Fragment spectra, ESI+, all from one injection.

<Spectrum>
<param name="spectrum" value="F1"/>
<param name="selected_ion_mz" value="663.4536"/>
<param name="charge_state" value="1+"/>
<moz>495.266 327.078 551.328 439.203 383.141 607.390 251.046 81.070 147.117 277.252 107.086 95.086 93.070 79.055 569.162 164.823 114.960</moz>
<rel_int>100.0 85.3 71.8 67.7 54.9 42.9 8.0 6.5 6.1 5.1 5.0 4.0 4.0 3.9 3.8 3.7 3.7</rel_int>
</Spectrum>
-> Precursor loses C4H8 to 607.390. Formula candidates: C42H64O4P+, score 0.68. The first would be C42H63O4P as [M+H]+. If C42H64O4P+: fragments: 607.390 C38H56O4P+, 551.328 C34H48O4P+, 495.266 C30H40O4P+, 439.203 C26H32O4P+, 383.141 C22H24O4P+, 327.078 C18H16O4P+, 277.252 C19H33O+, 251.046 C12H12O4P+, 147.117 C11H15+, 107.086 C8H11+, 95.086 C7H11+, 93.070 C7H9+, 81.070 C6H9+. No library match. Observed at 14.8 min.

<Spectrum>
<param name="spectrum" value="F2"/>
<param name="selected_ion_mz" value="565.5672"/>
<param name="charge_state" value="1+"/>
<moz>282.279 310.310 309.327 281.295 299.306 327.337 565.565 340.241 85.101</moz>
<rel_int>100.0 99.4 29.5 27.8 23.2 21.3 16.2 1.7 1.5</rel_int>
<ann>"C18H36NO+" "C20H40NO+" "C20H41N2+" "C18H37N2+" "C18H39N2O+" "C20H43N2O+" "C36H73N2O2+ (precursor)" "" ""</ann>
</Spectrum>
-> Likely N-[2-(hexadecanoylamino)ethyl]octadecanamide, CCCCCCCCCCCCCCCCCC(=O)NCCNC(=O)CCCCCCCCCCCCCCC or a close isomer (C36H72N2O2, [M+H]+). Class: Fatty Acyls. Confidence 0.73. Observed at 14.8 min.
Candidates for C36H72N2O2 [M+H]+, with the chance of each: 0.73 N-[2-(hexadecanoylamino)ethyl]octadecanamide, CCCCCCCCCCCCCCCCCC(=O)NCCNC(=O)CCCCCCCCCCCCCCC | 0.27 other

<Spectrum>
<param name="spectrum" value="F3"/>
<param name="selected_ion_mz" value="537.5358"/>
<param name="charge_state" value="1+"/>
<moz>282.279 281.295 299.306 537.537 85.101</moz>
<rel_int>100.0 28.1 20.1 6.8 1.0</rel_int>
<ann>"C18H36NO+" "C18H37N2+" "C18H39N2O+" "C34H69N2O2+ (precursor)" ""</ann>
</Spectrum>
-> Likely N-[2-(hexadecanoylamino)ethyl]hexadecanamide, CCCCCCCCCCCCCCCC(=O)NCCNC(=O)CCCCCCCCCCCCCCC or a close isomer (C34H68N2O2, [M+H]+). Class: Fatty Acyls. Confidence 0.73. Observed at 15.0 min.
Candidates for C34H68N2O2 [M+H]+, with the chance of each: 0.73 N-[2-(hexadecanoylamino)ethyl]hexadecanamide, CCCCCCCCCCCCCCCC(=O)NCCNC(=O)CCCCCCCCCCCCCCC | 0.04 2-hexyl-N-[2-(2-hexyldecanoylamino)ethyl]decanamide, CCCCCCCCC(CCCCCC)C(=O)NCCNC(=O)C(CCCCCC)CCCCCCCC | 0.23 other

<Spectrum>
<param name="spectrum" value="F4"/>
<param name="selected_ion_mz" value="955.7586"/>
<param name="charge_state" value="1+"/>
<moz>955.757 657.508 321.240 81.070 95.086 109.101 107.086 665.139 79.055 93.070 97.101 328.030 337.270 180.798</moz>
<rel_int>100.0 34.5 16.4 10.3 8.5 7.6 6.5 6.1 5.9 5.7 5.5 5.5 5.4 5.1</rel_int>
<ann>"C57H104NaO9+ (precursor)" "" "C18H34NaO3+" "C6H9+" "C7H11+" "C8H13+" "C8H11+" "" "C6H7+" "C7H9+" "C7H13+" "" "C19H38NaO3+" ""</ann>
</Spectrum>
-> Tentative composition C57H104NaO9+. Observed at 14.9 min.

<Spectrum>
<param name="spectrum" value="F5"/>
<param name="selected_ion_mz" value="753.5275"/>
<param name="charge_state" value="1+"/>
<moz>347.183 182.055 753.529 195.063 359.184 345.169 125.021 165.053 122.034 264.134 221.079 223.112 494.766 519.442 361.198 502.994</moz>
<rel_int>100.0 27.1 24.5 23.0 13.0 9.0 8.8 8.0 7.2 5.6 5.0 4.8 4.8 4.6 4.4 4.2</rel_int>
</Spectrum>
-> Formula candidates: C44H74NaO8+, score 0.45. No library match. Observed at 14.7 min.

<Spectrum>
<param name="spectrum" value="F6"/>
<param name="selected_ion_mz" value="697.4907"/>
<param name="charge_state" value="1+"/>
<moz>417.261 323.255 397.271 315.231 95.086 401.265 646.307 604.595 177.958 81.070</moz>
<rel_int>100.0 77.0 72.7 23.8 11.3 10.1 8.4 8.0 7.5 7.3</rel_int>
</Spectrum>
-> By mass alone: 95.086 C7H11+, 81.070 C6H9+. No confident formula. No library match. Observed at 14.6 min.

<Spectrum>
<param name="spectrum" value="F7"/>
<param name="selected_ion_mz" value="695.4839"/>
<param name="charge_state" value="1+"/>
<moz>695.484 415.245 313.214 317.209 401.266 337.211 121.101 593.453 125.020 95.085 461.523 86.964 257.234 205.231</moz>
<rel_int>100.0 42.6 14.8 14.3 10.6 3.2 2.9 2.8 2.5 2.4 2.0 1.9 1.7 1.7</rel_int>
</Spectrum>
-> By mass alone: 95.085 C7H11+. No confident formula. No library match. Observed at 14.7 min.

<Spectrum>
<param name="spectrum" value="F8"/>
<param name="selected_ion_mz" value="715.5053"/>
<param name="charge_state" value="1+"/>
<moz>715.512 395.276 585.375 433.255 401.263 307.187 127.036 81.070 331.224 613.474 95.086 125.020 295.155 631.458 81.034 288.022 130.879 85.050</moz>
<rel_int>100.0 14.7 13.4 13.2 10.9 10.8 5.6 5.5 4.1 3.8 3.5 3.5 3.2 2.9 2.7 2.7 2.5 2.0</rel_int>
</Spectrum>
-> By mass alone: 95.086 C7H11+, 81.070 C6H9+, 81.034 C5H5O+. No confident formula. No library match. Observed at 14.8 min.

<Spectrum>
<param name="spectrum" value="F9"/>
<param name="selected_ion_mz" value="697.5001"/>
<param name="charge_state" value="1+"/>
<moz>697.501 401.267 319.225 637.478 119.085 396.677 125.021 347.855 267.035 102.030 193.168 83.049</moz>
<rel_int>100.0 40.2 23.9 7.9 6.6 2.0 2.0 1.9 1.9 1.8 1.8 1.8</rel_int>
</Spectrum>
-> Precursor loses C2H4O2 to 637.478. By mass alone: 119.085 C9H11+. Formula candidates: C41H70NaO7+, score 0.24. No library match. Observed at 15.0 min.

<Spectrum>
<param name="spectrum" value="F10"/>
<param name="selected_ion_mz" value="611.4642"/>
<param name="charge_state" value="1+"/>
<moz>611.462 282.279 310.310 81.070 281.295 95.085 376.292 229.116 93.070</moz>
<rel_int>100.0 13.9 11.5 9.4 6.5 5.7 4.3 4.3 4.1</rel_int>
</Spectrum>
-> Ion formula C37H64NaO5+; adduct and structure open. This ion alone may not settle the call. Observed at 14.7 min.

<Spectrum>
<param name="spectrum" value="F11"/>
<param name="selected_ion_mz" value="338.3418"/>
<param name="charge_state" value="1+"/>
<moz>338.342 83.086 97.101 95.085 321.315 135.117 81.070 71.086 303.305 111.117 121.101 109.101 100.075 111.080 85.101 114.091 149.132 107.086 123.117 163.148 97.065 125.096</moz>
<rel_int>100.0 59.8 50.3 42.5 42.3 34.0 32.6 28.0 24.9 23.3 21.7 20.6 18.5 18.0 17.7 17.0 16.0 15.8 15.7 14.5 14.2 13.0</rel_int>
<ann>"C22H44NO+ (precursor)" "C6H11+" "C7H13+" "C7H11+" "C22H41O+" "" "C6H9+" "C5H11+" "C22H39+" "C8H15+" "" "C8H13+" "C5H10NO+" "C7H11O+" "C6H13+" "C6H12NO+" "C11H17+" "C8H11+" "" "C12H19+" "C6H9O+" "C8H13O+"</ann>
</Spectrum>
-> Ion C22H44NO+, likely [M+H]+ of C22H43NO; structure open. Class: Fatty Acyls. Confidence 0.97. Observed at 14.7 min.

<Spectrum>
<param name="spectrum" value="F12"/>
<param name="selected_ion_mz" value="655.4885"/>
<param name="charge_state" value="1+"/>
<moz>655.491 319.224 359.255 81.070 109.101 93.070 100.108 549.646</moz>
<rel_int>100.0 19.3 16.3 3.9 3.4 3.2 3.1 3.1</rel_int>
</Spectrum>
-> By mass alone: 109.101 C8H13+, 93.070 C7H9+, 81.070 C6H9+. No confident formula. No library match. Observed at 14.6 min.

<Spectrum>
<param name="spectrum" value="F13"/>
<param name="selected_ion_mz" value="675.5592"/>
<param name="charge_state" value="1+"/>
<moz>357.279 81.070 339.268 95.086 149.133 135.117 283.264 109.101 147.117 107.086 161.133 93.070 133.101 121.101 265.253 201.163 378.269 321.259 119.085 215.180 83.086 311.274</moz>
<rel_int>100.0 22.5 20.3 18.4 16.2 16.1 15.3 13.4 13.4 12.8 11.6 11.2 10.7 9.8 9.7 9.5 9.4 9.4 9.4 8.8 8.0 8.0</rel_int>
<ann>"C24H37O2+" "C6H9+" "C24H35O+" "C7H11+" "C11H17+" "" "C18H35O2+" "C8H13+" "C11H15+" "C8H11+" "C12H17+" "C7H9+" "" "" "C18H33O+" "C15H21+" "" "" "C9H11+" "C16H23+" "C6H11+" "C23H35+"</ann>
</Spectrum>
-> Tentative composition C42H75O6+. Confidence 0.57. Observed at 14.9 min.

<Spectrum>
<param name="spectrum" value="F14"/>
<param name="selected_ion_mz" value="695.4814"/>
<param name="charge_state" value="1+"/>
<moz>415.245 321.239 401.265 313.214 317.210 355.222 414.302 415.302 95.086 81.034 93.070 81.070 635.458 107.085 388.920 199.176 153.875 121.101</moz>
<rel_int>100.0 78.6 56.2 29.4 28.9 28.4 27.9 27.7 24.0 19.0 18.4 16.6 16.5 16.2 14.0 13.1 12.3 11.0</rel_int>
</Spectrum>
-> By mass alone: 107.085 C8H11+, 95.086 C7H11+, 93.070 C7H9+, 81.070 C6H9+, 81.034 C5H5O+. No confident formula. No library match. Observed at 14.6 min.

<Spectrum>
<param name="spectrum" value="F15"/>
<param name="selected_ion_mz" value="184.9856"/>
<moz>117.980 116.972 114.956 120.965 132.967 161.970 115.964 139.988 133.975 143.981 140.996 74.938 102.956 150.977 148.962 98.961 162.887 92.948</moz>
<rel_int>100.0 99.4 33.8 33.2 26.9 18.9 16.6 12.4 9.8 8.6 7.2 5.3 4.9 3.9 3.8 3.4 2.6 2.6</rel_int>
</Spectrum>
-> Reads as inorganic or metal-containing ion. Confidence 0.80. Observed at 14.6 min.

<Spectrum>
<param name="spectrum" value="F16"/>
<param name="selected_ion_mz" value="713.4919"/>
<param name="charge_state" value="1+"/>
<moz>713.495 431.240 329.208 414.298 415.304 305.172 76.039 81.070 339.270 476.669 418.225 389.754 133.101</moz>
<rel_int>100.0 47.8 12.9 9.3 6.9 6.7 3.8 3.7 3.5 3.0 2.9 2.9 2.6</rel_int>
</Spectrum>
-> By mass alone: 81.070 C6H9+, 76.039 C2H6NO2+. No confident formula. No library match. Observed at 14.6 min.

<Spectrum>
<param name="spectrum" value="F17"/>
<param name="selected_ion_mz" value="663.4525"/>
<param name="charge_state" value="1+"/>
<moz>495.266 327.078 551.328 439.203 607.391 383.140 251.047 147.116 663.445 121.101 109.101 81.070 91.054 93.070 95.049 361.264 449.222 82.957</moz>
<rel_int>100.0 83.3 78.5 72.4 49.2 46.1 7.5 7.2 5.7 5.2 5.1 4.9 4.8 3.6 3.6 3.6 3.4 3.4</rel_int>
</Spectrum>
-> By mass alone: 147.116 C11H15+, 109.101 C8H13+. Formula candidates: C42H64O4P+, score 0.22. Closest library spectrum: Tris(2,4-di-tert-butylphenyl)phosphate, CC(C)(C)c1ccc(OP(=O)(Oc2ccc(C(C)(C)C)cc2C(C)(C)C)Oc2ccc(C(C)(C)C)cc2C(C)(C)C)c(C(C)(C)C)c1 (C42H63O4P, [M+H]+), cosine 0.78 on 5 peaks; too weak to name it. Observed at 14.8 min.

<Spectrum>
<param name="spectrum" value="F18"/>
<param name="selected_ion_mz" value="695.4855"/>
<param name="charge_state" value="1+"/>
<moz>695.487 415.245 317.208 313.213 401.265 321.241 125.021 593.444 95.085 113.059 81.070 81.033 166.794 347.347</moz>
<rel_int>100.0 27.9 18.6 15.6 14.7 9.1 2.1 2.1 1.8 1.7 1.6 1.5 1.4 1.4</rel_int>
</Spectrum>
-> By mass alone: 113.059 C6H9O2+, 95.085 C7H11+, 81.070 C6H9+, 81.033 C5H5O+. No confident formula. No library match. Observed at 14.7 min.

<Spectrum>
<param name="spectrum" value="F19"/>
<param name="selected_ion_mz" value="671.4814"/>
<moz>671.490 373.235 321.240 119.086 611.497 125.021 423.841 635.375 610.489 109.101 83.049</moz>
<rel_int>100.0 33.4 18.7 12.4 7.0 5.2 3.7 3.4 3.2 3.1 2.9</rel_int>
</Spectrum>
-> By mass alone: 119.086 C9H11+, 109.101 C8H13+, 83.049 C5H7O+. No confident formula. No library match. Observed at 14.7 min.

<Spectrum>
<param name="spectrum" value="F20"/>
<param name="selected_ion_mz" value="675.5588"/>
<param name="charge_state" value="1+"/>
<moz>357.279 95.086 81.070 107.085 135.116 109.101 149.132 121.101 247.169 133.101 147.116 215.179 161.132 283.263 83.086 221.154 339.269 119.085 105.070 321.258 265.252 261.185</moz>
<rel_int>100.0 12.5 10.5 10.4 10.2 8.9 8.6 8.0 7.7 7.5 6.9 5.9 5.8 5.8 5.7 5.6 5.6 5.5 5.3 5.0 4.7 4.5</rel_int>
<ann>"C24H37O2+" "C7H11+" "C6H9+" "C8H11+" "" "C8H13+" "C11H17+" "" "C16H23O2+" "" "C11H15+" "C16H23+" "C12H17+" "C18H35O2+" "C6H11+" "C14H21O2+" "" "C9H11+" "C8H9+" "C24H33+" "C18H33O+" "C17H25O2+"</ann>
</Spectrum>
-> Ion C42H75O6+, likely [M+H]+ of C42H74O6; structure open. Class: Steroids and steroid derivatives. Confidence 0.84. Observed at 14.6 min.
Candidates for C42H74O6 [M+H]+, with the chance of each: 0.08 CCCCCCC(O)CCCCCCCCCCC(=O)OC1CCC2(C)C(CCC3C2CC(O)C2(C)C(C(C)CCC(=O)O)CCC32)C1 (in silico) | 0.06 CCCCCCC(O)CCCCCCCCCCC(=O)OC1CCC2(C)C(C1)CC(O)C1C2CCC2(C)C(C(C)CCC(=O)O)CCC12 (in silico) | 0.86 other

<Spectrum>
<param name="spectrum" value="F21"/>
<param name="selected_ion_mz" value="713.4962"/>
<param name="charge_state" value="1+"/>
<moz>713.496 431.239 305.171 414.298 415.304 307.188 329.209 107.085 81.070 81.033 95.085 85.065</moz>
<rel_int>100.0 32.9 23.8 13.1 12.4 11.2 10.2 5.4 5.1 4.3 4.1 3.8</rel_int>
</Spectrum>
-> By mass alone: 107.085 C8H11+, 95.085 C7H11+, 85.065 C5H9O+, 81.070 C6H9+, 81.033 C5H5O+. No confident formula. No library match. Observed at 14.7 min.

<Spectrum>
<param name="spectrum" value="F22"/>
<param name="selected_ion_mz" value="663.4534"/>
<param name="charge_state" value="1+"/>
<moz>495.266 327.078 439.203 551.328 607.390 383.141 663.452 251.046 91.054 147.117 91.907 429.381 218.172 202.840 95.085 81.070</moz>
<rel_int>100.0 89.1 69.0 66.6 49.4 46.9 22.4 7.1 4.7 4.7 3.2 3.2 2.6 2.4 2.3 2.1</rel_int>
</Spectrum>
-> Precursor loses C4H8 to 607.390. Formula candidates: C42H64O4P+, score 0.71. The first would be C42H63O4P as [M+H]+. If C42H64O4P+: fragment formulas: 607.390 C38H56O4P+, 551.328 C34H48O4P+, 495.266 C30H40O4P+, 439.203 C26H32O4P+, 383.141 C22H24O4P+, 327.078 C18H16O4P+, 251.046 C12H12O4P+, 147.117 C11H15+, 91.054 C7H7+. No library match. Observed at 14.6 min.

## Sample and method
Organisms in the study include: Homo sapiens, Solanum lycopersicum
Mass spectrometer: Q Exactive
Method: C18 chromatography, positive mode, Q Exactive
Group: mixture percent fecal 1_fecal 2_tomato_serum: 100_0_0_0
Material: human fecal extract
Extract: 70/30 methanol/water, SPE
Title: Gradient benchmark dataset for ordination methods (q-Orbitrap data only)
